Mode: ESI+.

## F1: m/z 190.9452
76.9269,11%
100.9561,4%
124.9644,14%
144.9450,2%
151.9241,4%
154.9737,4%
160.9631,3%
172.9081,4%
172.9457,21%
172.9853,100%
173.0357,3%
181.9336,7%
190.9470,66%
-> Likely inorganic or metal-containing ion. This scan alone may not settle the call. It comes off at 20.2 min.

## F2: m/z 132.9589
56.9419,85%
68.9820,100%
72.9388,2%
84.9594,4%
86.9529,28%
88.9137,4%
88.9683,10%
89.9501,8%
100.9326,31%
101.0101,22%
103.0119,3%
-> Likely inorganic or metal-containing ion. It comes off at 20.0 min.

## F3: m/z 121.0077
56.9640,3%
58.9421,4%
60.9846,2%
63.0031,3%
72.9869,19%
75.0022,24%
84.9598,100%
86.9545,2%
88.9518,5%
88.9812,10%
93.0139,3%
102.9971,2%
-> Likely inorganic or metal-containing ion. It comes off at 20.3 min.

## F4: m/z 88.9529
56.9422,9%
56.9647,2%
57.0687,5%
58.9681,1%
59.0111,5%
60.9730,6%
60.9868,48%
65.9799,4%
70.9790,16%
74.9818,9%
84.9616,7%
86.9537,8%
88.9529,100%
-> Likely inorganic or metal-containing ion. It comes off at 20.1 min.

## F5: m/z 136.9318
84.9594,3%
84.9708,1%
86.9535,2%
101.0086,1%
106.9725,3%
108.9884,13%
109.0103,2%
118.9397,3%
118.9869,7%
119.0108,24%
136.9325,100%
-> Likely inorganic or metal-containing ion. This scan alone may not settle the call. It comes off at 20.1 min.

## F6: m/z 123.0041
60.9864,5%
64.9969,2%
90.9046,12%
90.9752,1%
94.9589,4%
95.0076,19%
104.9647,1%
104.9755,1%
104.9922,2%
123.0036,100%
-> Likely inorganic or metal-containing ion. This scan alone may not settle the call. It comes off at 20.2 min.

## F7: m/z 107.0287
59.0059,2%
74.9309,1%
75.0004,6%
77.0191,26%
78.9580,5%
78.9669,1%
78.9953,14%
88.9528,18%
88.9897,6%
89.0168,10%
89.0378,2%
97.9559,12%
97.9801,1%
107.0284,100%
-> Mass differences fit H2O to 89.0168, CH2O to 77.0191. Formula: undetermined. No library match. It comes off at 20.2 min.

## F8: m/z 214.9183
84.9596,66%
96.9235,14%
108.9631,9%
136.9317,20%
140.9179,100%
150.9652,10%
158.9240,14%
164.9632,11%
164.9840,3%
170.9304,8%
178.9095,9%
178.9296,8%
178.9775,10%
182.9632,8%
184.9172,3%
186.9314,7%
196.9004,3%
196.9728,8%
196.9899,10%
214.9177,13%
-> Likely inorganic or metal-containing ion. It comes off at 20.0 min.

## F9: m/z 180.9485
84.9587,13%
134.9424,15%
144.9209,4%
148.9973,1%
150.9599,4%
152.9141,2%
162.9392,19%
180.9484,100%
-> Likely inorganic or metal-containing ion. This scan alone may not settle the call. It comes off at 20.1 min.

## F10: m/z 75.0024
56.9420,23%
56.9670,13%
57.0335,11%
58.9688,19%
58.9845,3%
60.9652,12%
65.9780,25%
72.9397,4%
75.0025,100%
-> Likely inorganic or metal-containing ion. It comes off at 20.0 min.

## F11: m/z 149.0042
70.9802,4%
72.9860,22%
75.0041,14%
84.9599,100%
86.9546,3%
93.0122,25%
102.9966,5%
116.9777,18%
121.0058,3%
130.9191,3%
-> Likely inorganic or metal-containing ion. It comes off at 20.2 min.

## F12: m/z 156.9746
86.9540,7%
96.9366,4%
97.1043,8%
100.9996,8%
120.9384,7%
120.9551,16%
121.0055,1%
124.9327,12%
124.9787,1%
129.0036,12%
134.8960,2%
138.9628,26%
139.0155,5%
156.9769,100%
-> Likely inorganic or metal-containing ion. This scan alone may not settle the call. It comes off at 20.0 min.

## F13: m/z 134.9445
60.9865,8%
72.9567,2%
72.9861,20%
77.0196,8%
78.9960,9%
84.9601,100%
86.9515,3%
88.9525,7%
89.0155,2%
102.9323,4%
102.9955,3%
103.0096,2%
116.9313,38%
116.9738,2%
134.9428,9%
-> Likely inorganic or metal-containing ion. It comes off at 20.0 min.

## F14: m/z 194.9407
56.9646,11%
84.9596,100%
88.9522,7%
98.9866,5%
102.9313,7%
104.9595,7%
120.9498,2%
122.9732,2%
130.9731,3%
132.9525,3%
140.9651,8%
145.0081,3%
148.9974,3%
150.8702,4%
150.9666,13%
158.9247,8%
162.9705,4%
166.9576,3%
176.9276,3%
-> Likely inorganic or metal-containing ion. It comes off at 20.1 min.

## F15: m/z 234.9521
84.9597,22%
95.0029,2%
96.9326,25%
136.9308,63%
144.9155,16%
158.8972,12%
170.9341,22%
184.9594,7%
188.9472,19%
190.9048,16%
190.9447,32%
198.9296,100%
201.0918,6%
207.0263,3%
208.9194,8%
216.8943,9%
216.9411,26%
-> Likely inorganic or metal-containing ion. This scan alone may not settle the call. It comes off at 20.1 min.

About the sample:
MS platform: 6545 Q-TOF LC/MS
Study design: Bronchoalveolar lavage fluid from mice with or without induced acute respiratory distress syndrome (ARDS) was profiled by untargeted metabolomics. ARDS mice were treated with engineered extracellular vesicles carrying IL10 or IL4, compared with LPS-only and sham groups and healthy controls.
Run type: pooled QC
Dataset: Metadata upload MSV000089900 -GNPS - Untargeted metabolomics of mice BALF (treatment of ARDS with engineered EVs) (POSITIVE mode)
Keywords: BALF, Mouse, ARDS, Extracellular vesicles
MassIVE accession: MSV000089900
